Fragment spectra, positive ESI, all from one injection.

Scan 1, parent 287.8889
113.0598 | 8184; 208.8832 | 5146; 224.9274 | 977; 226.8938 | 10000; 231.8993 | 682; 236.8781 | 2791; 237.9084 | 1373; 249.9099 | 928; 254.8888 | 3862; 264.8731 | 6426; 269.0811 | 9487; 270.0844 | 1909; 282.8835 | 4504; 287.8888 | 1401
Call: Reads as inorganic or metal-containing ion. Elutes at 12.5 min.

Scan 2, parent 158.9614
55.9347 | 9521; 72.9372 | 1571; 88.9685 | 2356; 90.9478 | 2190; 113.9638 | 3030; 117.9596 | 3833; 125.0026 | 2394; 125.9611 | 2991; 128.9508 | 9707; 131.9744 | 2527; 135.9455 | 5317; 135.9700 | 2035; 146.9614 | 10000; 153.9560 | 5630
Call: Reads as inorganic or metal-containing ion. Elutes at 12.5 min.

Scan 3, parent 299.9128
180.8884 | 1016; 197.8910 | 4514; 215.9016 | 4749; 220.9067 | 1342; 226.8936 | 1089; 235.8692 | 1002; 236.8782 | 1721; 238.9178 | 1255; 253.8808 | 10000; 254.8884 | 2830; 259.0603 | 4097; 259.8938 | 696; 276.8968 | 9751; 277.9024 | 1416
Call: Reads as inorganic or metal-containing ion. Elutes at 12.3 min.

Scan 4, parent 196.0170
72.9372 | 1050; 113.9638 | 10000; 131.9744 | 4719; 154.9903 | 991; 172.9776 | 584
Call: Reads as inorganic or metal-containing ion. Elutes at 12.4 min.

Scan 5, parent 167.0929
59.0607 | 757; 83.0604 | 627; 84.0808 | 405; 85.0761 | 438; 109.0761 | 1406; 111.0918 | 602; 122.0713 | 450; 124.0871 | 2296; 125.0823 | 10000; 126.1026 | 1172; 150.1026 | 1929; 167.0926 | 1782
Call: Likely formula C7H10N4O ([M+H]+, ion C7H11N4O+). Elutes at 12.0 min.
Ranked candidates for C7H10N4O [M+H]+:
  CC(=O)Nc1nc(C)nc(C)n1 (in silico) 0.09
  CC(=O)Nc1nnc(C)c(C)n1 (in silico) 0.05
  N-(4-amino-2-methylpyrimidin-5-yl)acetamide, CC(=O)Nc1cnc(C)nc1N 0.04
  other 0.82
Fragment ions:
  167.0926 = C7H11N4O+ (precursor)
  125.0823 = C5H9N4+
  124.0871 = C6H10N3+
  122.0713 = C6H8N3+
  111.0918 = C6H11N2+
  109.0761 = C6H9N2+
  85.0761 = C4H9N2+
  84.0808 = C5H10N+
  83.0604 = C4H7N2+
  59.0607 = C2H7N2+

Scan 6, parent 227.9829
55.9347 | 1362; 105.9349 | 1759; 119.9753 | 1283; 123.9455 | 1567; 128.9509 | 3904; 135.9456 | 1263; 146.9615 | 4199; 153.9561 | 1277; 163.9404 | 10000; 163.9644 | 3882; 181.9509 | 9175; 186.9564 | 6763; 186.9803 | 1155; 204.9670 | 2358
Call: Reads as inorganic or metal-containing ion. Elutes at 12.5 min.

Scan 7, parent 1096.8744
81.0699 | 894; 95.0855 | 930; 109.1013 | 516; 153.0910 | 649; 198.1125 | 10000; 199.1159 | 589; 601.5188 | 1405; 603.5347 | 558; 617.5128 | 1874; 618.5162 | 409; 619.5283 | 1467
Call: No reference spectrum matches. No confident formula. By mass alone: 109.1013 C8H13+, 95.0855 C7H11+, 81.0699 C6H9+. Elutes at 12.0 min.

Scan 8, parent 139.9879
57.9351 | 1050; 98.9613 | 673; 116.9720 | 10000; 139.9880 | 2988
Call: Reads as inorganic or metal-containing ion. Elutes at 12.1 min.

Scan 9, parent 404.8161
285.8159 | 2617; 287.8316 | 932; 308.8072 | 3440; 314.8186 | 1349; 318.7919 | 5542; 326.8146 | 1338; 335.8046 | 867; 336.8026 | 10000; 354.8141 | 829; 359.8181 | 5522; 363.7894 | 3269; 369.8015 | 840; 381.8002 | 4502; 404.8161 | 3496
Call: Reads as inorganic or metal-containing ion. Elutes at 12.3 min.

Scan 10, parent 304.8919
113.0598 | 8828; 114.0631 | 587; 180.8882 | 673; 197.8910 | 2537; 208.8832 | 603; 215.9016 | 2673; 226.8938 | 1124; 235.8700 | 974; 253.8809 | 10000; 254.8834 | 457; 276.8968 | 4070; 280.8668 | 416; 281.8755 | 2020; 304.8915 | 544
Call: Reads as inorganic or metal-containing ion. Elutes at 12.5 min.

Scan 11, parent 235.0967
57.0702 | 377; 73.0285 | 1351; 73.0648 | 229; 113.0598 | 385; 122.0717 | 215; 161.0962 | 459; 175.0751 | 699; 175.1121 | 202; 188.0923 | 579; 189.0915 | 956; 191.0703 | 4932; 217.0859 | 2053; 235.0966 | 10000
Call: The ion is C13H15O4+. This scan alone may not settle the call. Elutes at 12.0 min.
Fragment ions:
  235.0966 = C13H15O4+ (precursor)
  217.0859 = C13H13O3+
  191.0703 = C11H11O3+
  189.0915 = C12H13O2+
  175.0751 = C11H11O2+
  161.0962 = C11H13O+
  113.0598 = C6H9O2+
  73.0648 = C4H9O+
  73.0285 = C3H5O2+
  57.0702 = C4H9+

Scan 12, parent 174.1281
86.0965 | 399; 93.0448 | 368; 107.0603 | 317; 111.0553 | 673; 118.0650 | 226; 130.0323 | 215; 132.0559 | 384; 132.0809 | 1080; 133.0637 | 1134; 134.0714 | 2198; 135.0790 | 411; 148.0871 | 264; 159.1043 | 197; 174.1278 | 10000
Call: Tentative composition C12H16N+. Elutes at 12.0 min.

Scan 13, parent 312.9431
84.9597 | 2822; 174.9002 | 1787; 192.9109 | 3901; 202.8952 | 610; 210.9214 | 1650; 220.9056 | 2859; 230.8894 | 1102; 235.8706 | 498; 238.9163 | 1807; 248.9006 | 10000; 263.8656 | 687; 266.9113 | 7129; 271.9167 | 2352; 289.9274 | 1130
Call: Reads as inorganic or metal-containing ion. Elutes at 12.4 min.

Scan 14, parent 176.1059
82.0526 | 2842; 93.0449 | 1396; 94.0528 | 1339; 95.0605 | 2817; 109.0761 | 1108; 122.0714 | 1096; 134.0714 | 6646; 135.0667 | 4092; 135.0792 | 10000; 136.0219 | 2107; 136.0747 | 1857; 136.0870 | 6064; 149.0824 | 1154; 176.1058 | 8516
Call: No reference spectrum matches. No confident formula. By mass alone: 149.0824 C7H9N4+, 136.0870 C7H10N3+, 135.0667 C6H7N4+, 134.0714 C7H8N3+, 122.0714 C6H8N3+, 109.0761 C6H9N2+. Elutes at 12.0 min.

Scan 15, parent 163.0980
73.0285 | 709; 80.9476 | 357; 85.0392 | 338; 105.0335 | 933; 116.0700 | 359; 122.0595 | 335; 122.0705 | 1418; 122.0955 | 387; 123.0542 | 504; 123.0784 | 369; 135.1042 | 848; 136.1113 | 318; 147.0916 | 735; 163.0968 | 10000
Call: Tentative composition C8H11N4+. Elutes at 12.1 min.

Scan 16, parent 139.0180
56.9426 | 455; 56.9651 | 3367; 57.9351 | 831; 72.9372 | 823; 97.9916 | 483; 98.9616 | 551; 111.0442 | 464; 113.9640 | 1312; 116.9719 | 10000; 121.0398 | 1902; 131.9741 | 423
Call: Reads as inorganic or metal-containing ion. Elutes at 12.2 min.

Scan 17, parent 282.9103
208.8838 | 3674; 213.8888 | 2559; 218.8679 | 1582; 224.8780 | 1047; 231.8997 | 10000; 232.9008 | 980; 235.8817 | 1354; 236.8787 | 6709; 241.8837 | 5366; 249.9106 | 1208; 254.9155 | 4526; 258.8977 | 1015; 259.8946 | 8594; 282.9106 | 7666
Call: Reads as inorganic or metal-containing ion. Elutes at 12.2 min.

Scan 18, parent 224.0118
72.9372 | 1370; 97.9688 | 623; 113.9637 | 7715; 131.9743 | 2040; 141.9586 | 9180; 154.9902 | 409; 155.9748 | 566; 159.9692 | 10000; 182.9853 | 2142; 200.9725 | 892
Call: Reads as inorganic or metal-containing ion. Elutes at 12.4 min.

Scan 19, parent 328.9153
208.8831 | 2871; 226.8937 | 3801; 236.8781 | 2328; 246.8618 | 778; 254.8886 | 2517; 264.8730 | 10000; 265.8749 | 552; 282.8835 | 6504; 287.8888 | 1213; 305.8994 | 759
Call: Reads as inorganic or metal-containing ion. Elutes at 12.4 min.

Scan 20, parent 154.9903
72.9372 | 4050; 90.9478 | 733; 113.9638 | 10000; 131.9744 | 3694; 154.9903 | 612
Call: Reads as inorganic or metal-containing ion. Elutes at 12.4 min.

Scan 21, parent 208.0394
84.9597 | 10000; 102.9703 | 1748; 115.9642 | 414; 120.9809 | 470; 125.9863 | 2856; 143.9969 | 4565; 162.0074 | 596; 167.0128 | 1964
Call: Likely calcium adduct ion: CaC7H10N3O2+. Elutes at 12.2 min.

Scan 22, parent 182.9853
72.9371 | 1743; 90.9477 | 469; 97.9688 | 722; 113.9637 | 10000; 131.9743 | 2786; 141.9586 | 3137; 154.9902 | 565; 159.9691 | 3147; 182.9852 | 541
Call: Reads as inorganic or metal-containing ion. Elutes at 12.4 min.

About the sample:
Species: Alternaria
Acquired on: Q Exactive
Extract: ethyl acetate
Material: fungal culture extract
Time: 3 weeks
Method: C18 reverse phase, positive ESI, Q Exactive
Dataset: Chemical and Genetic Fungal Diversity
Tags: LCMS, ALTERNARIA
Accession: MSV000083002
